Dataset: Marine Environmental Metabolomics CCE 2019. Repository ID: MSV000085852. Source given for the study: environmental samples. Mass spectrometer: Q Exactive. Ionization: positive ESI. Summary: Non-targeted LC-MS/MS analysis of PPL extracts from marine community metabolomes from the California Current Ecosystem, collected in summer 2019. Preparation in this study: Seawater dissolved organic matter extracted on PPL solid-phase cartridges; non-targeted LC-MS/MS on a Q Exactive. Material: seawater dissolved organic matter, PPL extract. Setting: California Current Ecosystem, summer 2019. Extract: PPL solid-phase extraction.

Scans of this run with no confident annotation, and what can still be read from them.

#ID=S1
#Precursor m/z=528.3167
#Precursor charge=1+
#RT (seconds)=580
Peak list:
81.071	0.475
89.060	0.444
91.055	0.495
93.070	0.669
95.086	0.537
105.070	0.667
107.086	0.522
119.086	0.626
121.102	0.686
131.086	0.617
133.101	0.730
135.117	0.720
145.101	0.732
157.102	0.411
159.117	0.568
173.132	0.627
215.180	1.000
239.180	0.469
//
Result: Tentative composition C27H46NO9+. Estimated probability 0.60.
Peak assignments: 81.071 C6H9+ | 89.060 C4H9O2+ | 91.055 C7H7+ | 93.070 C7H9+ | 95.086 C7H11+ | 105.070 C8H9+ | 107.086 C8H11+ | 119.086 C9H11+ | 131.086 C10H11+ | 135.117 C10H15+ | 159.117 C12H15+ | 173.132 C13H17+ | 215.180 C16H23+ | 239.180 C18H23+

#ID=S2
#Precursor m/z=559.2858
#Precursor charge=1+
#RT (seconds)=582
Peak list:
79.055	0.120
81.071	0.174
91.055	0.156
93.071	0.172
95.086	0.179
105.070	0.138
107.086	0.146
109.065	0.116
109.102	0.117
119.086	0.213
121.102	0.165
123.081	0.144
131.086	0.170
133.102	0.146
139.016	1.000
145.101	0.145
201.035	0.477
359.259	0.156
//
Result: Tentative composition C28H48O7PS+. This scan alone may not settle the call. Estimated probability 0.83.
Peak assignments: 79.055 C6H7+ | 81.071 C6H9+ | 91.055 C7H7+ | 93.071 C7H9+ | 95.086 C7H11+ | 105.070 C8H9+ | 107.086 C8H11+ | 109.065 C7H9O+ | 109.102 C8H13+ | 119.086 C9H11+ | 123.081 C8H11O+ | 131.086 C10H11+ | 139.016 C3H8O4P+ | 359.259 C23H35O3+

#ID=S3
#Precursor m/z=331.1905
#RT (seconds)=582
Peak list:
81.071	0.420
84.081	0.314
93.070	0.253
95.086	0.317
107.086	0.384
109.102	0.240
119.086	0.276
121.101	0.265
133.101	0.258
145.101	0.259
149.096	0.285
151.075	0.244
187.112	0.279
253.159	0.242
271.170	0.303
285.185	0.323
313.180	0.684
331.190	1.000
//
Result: Precursor loses H2O to 313.180, CH2O2 to 285.185, C2H4O2 to 271.170. Fragments with one fitting formula: 149.096 C10H13O+, 119.086 C9H11+, 109.102 C8H13+, 107.086 C8H11+, 95.086 C7H11+, 93.070 C7H9+.

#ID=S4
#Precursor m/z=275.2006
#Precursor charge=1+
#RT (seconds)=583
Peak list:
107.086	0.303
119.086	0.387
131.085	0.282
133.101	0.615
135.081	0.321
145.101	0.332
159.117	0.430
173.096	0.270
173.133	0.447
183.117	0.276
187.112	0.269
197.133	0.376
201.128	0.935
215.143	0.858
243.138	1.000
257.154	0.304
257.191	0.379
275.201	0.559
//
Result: Ion formula C18H27O2+; adduct and structure open. Estimated probability 1.00.
Peak assignments: 107.086 C8H11+ (C10H16O2 lost) | 119.086 C9H11+ (C9H16O2 lost) | 131.085 C10H11+ (C8H16O2 lost) | 135.081 C9H11O+ (C9H16O lost) | 159.117 C12H15+ (C6H12O2 lost) | 173.096 C12H13O+ (C6H14O lost) | 173.133 C13H17+ (C5H10O2 lost) | 187.112 C13H15O+ (C5H12O lost) | 197.133 C15H17+ (C3H10O2 lost) | 201.128 C14H17O+ (C4H10O lost) | 215.143 C15H19O+ (C3H8O lost) | 257.191 C18H25O+ (H2O lost) | 275.201 C18H27O2+ (precursor)

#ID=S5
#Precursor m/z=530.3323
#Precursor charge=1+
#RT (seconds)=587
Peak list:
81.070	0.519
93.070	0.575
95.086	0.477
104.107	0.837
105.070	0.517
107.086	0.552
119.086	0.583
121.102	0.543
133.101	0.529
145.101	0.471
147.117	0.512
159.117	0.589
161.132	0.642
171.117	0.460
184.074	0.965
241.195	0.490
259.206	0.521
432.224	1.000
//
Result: Fragments with one fitting formula: 161.132 C12H17+, 159.117 C12H15+, 147.117 C11H15+, 119.086 C9H11+, 107.086 C8H11+, 105.070 C8H9+, 104.107 C5H14NO+, 95.086 C7H11+, 93.070 C7H9+, 81.070 C6H9+. Often a marker: 104.107 (choline); isomers are possible.

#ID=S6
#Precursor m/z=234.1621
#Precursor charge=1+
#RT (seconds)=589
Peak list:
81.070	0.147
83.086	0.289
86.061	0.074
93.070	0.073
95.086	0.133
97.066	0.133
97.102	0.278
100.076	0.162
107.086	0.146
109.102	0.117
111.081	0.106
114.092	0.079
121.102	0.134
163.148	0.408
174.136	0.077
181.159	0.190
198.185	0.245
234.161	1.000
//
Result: Tentative composition C12H25ClNO+. Estimated probability 0.79.
Peak assignments: 81.070 C6H9+ (C6H16ClNO lost) | 83.086 C6H11+ (C6H14ClNO lost) | 86.061 C4H8NO+ (C8H17Cl lost) | 93.070 C7H9+ (C5H16ClNO lost) | 95.086 C7H11+ (C5H14ClNO lost) | 97.066 C6H9O+ (C6H16ClN lost) | 97.102 C7H13+ (C5H12ClNO lost) | 100.076 C5H10NO+ (C7H15Cl lost) | 107.086 C8H11+ (C4H14ClNO lost) | 109.102 C8H13+ (C4H12ClNO lost) | 111.081 C7H11O+ (C5H14ClN lost) | 114.092 C6H12NO+ (C6H13Cl lost) | 198.185 C12H24NO+ (HCl lost) | 234.161 C12H25ClNO+ (precursor)

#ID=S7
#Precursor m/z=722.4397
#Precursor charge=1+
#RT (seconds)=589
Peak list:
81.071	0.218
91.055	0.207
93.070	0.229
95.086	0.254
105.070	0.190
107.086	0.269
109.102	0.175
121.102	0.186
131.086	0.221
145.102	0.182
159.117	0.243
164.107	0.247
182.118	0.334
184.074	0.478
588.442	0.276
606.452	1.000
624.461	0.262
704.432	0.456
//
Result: Precursor loses H2O to 704.432. Fragments with one fitting formula: 159.117 C12H15+, 131.086 C10H11+, 107.086 C8H11+, 105.070 C8H9+, 93.070 C7H9+, 91.055 C7H7+. Often a marker: 91.055 (benzyl or tropylium); isomers are possible. Candidate ion formulas, none certain: C40H65ClNO8+, score 0.10.

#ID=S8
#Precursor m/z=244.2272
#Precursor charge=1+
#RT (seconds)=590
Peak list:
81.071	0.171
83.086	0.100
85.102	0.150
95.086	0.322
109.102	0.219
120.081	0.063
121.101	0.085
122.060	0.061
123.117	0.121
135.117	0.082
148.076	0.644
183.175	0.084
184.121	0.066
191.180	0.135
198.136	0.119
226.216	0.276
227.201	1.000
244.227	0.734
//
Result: [M+H]+ of C14H29NO2; a weak lead is N-lauroylethanolamine, CCCCCCCCCCCC(=O)NCCO or something close to it. Estimated probability 0.68.
Peak assignments: 81.071 C6H9+ (C8H21NO2 lost) | 83.086 C6H11+ (C8H19NO2 lost) | 85.102 C6H13+ (C8H17NO2 lost) | 95.086 C7H11+ (C7H19NO2 lost) | 109.102 C8H13+ (C6H17NO2 lost) | 123.117 C9H15+ (C5H15NO2 lost) | 183.175 C12H23O+ (C2H7NO lost) | 191.180 C14H23+ (2 H2O + NH3 lost) | 226.216 C14H28NO+ (H2O lost) | 227.201 C14H27O2+ (NH3 lost) | 244.227 C14H30NO2+ (precursor)

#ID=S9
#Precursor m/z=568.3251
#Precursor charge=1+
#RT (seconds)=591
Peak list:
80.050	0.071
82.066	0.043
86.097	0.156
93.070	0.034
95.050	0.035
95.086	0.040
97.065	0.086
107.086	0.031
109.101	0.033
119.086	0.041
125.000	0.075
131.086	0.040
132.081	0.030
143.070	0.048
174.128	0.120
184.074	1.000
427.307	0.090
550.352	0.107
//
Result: Tentative composition C26H51NO10P+. Estimated probability 0.67.
Peak assignments: 80.050 C5H6N+ | 82.066 C5H8N+ | 86.097 C5H12N+ | 97.065 C6H9O+ | 119.086 C9H11+ | 125.000 C2H6O4P+ | 131.086 C10H11+ | 143.070 C7H11O3+ | 174.128 C12H16N+ | 184.074 C5H15NO4P+ | 427.307 C24H43O6+ (C2H8NO4P lost)

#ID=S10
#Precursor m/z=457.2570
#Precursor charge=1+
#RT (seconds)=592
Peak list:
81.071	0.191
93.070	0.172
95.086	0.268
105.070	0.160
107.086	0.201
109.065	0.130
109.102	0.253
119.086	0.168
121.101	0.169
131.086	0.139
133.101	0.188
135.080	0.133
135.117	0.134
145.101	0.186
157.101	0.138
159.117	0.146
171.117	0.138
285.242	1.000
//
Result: Tentatively the lipid LPG 14:0 (C20H41O9P, [M+H]+). Estimated probability 0.55.
Peak assignments: 81.071 C6H9+ | 93.070 C7H9+ | 95.086 C7H11+ | 105.070 C8H9+ | 107.086 C8H11+ | 109.065 C7H9O+ | 109.102 C8H13+ | 119.086 C9H11+ | 131.086 C10H11+ | 135.080 C9H11O+ | 135.117 C10H15+ | 159.117 C12H15+ | 171.117 C13H15+ | 285.242 C17H33O3+ (C3H9O6P lost)

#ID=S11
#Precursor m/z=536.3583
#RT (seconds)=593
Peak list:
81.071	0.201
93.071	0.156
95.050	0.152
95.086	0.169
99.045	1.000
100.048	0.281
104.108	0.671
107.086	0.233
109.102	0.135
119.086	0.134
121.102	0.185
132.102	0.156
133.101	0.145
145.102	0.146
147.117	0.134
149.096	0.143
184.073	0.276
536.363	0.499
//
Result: Tentative composition C30H50NO7+. Estimated probability 0.57.
Peak assignments: 81.071 C6H9+ | 93.071 C7H9+ | 95.050 C6H7O+ | 95.086 C7H11+ | 99.045 C5H7O2+ | 104.108 C5H14NO+ | 107.086 C8H11+ | 109.102 C8H13+ | 119.086 C9H11+ | 132.102 C6H14NO2+ | 147.117 C11H15+ | 149.096 C10H13O+ | 184.073 C9H12O4+• | 536.363 C30H50NO7+ (precursor)
Ranked candidates for C30H46O7 [M+NH4]+: Perulactone, CC(=O)OC1CC(O)CC2=CCC3C4CCC(C(C)(O)C(O)CC5COC(=O)C5C)C4(C)CCC3C21C: 0.13 | something else: 0.87

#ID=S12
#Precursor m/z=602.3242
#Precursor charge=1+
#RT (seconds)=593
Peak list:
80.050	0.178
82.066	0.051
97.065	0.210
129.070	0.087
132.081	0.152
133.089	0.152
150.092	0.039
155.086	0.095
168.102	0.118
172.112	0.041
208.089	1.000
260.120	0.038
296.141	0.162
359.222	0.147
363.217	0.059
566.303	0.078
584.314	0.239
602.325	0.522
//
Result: Precursor loses H2O to 584.314. Candidate ion formulas, none certain: C33H49NO7P+, score 0.85. Top candidate: [M+H]+ of C33H48NO7P. Under C33H49NO7P+: peaks explained: 584.314 C33H47NO6P+, 566.303 C33H45NO5P+, 359.222 C22H31O4+, 296.141 C15H23NO3P+, 172.112 C12H14N+, 168.102 C9H14NO2+, 155.086 C12H11+, 132.081 C9H10N+, 129.070 C10H9+, 97.065 C6H9O+, 82.066 C5H8N+, 80.050 C5H6N+.

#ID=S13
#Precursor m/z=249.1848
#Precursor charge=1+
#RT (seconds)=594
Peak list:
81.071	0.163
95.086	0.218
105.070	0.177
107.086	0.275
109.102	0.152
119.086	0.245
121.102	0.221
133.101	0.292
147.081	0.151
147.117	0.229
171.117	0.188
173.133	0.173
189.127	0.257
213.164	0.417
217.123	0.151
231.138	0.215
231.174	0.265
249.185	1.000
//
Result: Ion formula C16H25O2+; adduct and structure open. This scan alone may not settle the call. Estimated probability 0.98.
Peak assignments: 81.071 C6H9+ (C10H16O2 lost) | 95.086 C7H11+ (C9H14O2 lost) | 105.070 C8H9+ (C8H16O2 lost) | 107.086 C8H11+ (C8H14O2 lost) | 109.102 C8H13+ (C8H12O2 lost) | 119.086 C9H11+ (C7H14O2 lost) | 147.081 C10H11O+ (C6H14O lost) | 147.117 C11H15+ (C5H10O2 lost) | 171.117 C13H15+ (C3H10O2 lost) | 173.133 C13H17+ (C3H8O2 lost) | 189.127 C13H17O+ (C3H8O lost) | 213.164 C16H21+ (2 H2O lost) | 231.174 C16H23O+ (H2O lost) | 249.185 C16H25O2+ (precursor)

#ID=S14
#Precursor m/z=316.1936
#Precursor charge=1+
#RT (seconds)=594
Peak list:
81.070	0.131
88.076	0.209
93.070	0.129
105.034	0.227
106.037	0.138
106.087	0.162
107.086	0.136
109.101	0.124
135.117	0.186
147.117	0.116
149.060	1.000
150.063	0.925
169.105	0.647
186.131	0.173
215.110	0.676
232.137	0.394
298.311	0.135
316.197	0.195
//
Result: C16H30NO3S+; most likely C16H29NO3S as [M+H]+. No structure assigned. This scan alone may not settle the call. Estimated probability 0.87.
Peak assignments: 81.070 C6H9+ | 88.076 C4H10NO+ | 93.070 C7H9+ | 105.034 C7H5O+ | 106.087 C4H12NO2+ | 107.086 C8H11+ | 109.101 C8H13+ | 135.117 C10H15+ (C6H15NO3S lost) | 147.117 C11H15+ (C5H15NO3S lost) | 149.060 C9H9O2+ (C7H21NOS lost) | 169.105 C10H17S+ (C6H13NO3 lost) | 186.131 C10H20NS+ (C6H10O3 lost) | 215.110 C11H19O2S+ (C5H11NO lost) | 232.137 C11H22NO2S+ (C5H8O lost) | 316.197 C16H30NO3S+ (precursor)

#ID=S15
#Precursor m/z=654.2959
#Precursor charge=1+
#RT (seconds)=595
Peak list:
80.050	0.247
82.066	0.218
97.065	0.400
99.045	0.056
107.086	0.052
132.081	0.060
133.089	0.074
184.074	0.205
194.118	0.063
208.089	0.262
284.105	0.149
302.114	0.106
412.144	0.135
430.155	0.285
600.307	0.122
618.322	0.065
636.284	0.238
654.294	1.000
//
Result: Fragments with one fitting formula: 132.081 C9H10N+, 107.086 C8H11+, 99.045 C5H7O2+, 97.065 C6H9O+.

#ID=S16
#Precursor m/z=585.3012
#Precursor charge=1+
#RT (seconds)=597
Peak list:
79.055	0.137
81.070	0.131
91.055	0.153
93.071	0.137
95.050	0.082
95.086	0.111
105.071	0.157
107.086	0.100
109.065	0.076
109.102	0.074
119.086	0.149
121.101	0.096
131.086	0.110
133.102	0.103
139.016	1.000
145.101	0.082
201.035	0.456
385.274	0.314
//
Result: Fragments with one fitting formula: 131.086 C10H11+, 119.086 C9H11+, 109.102 C8H13+, 109.065 C7H9O+, 107.086 C8H11+, 95.086 C7H11+, 95.050 C6H7O+, 91.055 C7H7+, 81.070 C6H9+. Often a marker: 91.055 (benzyl or tropylium); isomers are possible.

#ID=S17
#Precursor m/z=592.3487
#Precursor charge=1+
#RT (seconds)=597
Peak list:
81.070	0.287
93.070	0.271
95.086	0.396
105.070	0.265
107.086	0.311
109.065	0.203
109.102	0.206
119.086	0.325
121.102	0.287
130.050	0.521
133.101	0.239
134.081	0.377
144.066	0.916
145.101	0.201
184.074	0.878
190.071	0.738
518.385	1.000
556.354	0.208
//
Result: Fragments with one fitting formula: 144.066 C6H10NO3+, 134.081 C5H12NO3+, 130.050 C5H8NO3+, 119.086 C9H11+, 109.102 C8H13+, 109.065 C7H9O+, 107.086 C8H11+, 105.070 C8H9+, 95.086 C7H11+, 93.070 C7H9+, 81.070 C6H9+.

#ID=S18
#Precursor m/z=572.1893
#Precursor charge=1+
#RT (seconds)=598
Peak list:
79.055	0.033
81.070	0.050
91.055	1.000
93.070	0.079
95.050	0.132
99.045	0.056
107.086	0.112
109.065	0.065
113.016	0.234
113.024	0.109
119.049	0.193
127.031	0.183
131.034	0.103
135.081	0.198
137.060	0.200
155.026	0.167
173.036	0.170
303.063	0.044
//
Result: Fragments with one fitting formula: 135.081 C9H11O+, 131.034 C5H7O4+, 113.024 C5H5O3+, 109.065 C7H9O+, 107.086 C8H11+, 99.045 C5H7O2+, 95.050 C6H7O+, 93.070 C7H9+, 91.055 C7H7+, 81.070 C6H9+. Often a marker: 91.055 (benzyl or tropylium); isomers are possible. Candidate ion formulas, none certain: C25H35NO12P+, score 0.27.

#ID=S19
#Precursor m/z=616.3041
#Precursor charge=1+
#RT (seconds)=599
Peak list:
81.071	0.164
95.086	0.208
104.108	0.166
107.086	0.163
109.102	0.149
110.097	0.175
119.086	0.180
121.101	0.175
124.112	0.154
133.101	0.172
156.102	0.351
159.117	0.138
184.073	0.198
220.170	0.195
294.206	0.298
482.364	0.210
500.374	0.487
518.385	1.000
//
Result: Fragments with one fitting formula: 159.117 C12H15+, 156.102 C8H14NO2+, 124.112 C8H14N+, 119.086 C9H11+, 110.097 C7H12N+, 109.102 C8H13+, 107.086 C8H11+, 95.086 C7H11+.

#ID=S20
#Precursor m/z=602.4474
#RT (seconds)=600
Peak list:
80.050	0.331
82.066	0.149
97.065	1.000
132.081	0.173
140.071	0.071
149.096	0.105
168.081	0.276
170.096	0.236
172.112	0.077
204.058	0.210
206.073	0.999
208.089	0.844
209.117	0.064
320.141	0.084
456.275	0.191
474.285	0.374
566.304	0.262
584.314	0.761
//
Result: Ion formula C29H64NO11+; adduct and structure open. This scan alone may not settle the call. Estimated probability 0.97.
Peak assignments: 97.065 C6H9O+ | 149.096 C10H13O+ | 168.081 C12H10N+ | 170.096 C12H12N+ | 172.112 C12H14N+ | 208.089 C15H12O+• | 209.117 C12H17O3+

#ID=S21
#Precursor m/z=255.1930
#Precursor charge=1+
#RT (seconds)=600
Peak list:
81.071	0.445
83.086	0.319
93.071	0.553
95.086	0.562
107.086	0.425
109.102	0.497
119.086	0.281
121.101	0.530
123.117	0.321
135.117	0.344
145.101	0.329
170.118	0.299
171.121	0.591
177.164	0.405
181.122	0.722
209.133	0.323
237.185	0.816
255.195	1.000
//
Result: Tentative composition C15H27O3+. Estimated probability 0.80.
Peak assignments: 81.071 C6H9+ (C9H18O3 lost) | 83.086 C6H11+ (C9H16O3 lost) | 93.071 C7H9+ (C8H18O3 lost) | 95.086 C7H11+ (C8H16O3 lost) | 107.086 C8H11+ (C7H16O3 lost) | 109.102 C8H13+ (C7H14O3 lost) | 119.086 C9H11+ (C6H16O3 lost) | 123.117 C9H15+ (C6H12O3 lost) | 135.117 C10H15+ (C5H12O3 lost) | 177.164 C13H21+ (C2H6O3 lost) | 181.122 C11H17O2+ (C4H10O lost) | 237.185 C15H25O2+ (H2O lost) | 255.195 C15H27O3+ (precursor)

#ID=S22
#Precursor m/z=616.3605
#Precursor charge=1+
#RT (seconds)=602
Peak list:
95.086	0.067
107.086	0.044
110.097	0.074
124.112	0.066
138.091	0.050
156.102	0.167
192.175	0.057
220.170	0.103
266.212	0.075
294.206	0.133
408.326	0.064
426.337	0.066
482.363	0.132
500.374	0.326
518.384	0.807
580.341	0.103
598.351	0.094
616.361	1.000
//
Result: C31H55NO9P+; most likely C31H54NO9P as [M+H]+. No structure assigned. Another ion of the same compound would help confirm this. Estimated probability 0.71.
Peak assignments: 95.086 C7H11+ | 107.086 C8H11+ | 110.097 C7H12N+ | 124.112 C8H14N+ | 138.091 C8H12NO+ | 156.102 C8H14NO2+ | 192.175 C13H22N+ | 220.170 C14H22NO+ | 266.212 C16H28NO2+ | 294.206 C17H28NO3+ | 408.326 C28H42NO+ | 426.337 C28H44NO2+ (C3H11O7P lost) | 518.384 C31H52NO5+ (H3PO4 lost) | 580.341 C31H51NO7P+ (2 H2O lost) | 598.351 C31H53NO8P+ (H2O lost) | 616.361 C31H55NO9P+ (precursor)

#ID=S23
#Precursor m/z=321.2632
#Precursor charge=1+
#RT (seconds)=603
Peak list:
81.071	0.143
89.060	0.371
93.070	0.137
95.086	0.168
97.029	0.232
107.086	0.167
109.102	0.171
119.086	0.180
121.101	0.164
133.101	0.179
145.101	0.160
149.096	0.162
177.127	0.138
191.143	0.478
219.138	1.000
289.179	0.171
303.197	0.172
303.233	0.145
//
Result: C17H37O5+; most likely C17H36O5 as [M+H]+. No structure assigned. Class: Organooxygen compounds. This scan alone may not settle the call. Estimated probability 0.92.
Peak assignments: 81.071 C6H9+ | 93.070 C7H9+ | 95.086 C7H11+ | 97.029 C5H5O2+ | 107.086 C8H11+ | 109.102 C8H13+ | 119.086 C9H11+ | 149.096 C10H13O+ (C7H24O4 lost)
Ranked candidates for C17H36O5 [M+H]+: 2-[2-[2-(2-nonoxyethoxy)ethoxy]ethoxy]ethanol, CCCCCCCCCOCCOCCOCCOCCO: 0.44 | 2-[2-[2-[2-(7-methyloctoxy)ethoxy]ethoxy]ethoxy]ethanol, CC(C)CCCCCCOCCOCCOCCOCCO: 0.04 | 2-[2-[2-[2-(2-methyloctoxy)ethoxy]ethoxy]ethoxy]ethanol, CCCCCCC(C)COCCOCCOCCOCCO: 0.03 | 2-[2-[2-[2-(3-methyloctoxy)ethoxy]ethoxy]ethoxy]ethanol, CCCCCC(C)CCOCCOCCOCCOCCO: 0.03 | 2-[2-[2-[2-(6-methyloctoxy)ethoxy]ethoxy]ethoxy]ethanol, CCC(C)CCCCCOCCOCCOCCOCCO: 0.03 | something else: 0.43

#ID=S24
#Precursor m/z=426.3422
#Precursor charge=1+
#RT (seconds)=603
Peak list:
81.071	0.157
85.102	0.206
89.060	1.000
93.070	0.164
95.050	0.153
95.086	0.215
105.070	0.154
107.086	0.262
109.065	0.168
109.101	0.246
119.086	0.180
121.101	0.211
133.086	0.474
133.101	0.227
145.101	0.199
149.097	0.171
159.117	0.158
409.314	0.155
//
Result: C21H48NO7+; most likely C21H44O7 as [M+NH4]+. No structure assigned. Class: Organooxygen compounds. This scan alone may not settle the call. Estimated probability 0.88.
Peak assignments: 81.071 C6H9+ | 85.102 C6H13+ | 89.060 C4H9O2+ | 93.070 C7H9+ | 95.050 C6H7O+ | 95.086 C7H11+ | 105.070 C8H9+ | 107.086 C8H11+ | 109.065 C7H9O+ | 109.101 C8H13+ | 119.086 C9H11+ | 149.097 C10H13O+ | 159.117 C12H15+
Ranked candidates for C21H44O7 [M+NH4]+: CCCCCCCCCOCCOCCOCCOCCOCCOCCO: 0.18 | something else: 0.82

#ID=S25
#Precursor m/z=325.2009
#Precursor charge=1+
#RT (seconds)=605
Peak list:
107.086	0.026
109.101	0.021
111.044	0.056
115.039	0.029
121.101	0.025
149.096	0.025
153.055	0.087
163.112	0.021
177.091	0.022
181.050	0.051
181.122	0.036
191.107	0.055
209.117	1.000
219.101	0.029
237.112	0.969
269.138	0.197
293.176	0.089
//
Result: C18H29O5+; most likely C18H28O5 as [M+H]+. No structure assigned. Estimated probability 0.83.
Peak assignments: 111.044 C6H7O2+ | 153.055 C8H9O3+ (C10H20O2 lost) | 181.050 C9H9O4+ (C9H20O lost) | 191.107 C12H15O2+ (C6H14O3 lost) | 209.117 C12H17O3+ (C6H12O2 lost) | 237.112 C13H17O4+ (C5H12O lost) | 269.138 C14H21O5+ (C4H8 lost) | 293.176 C17H25O4+ (CH4O lost)
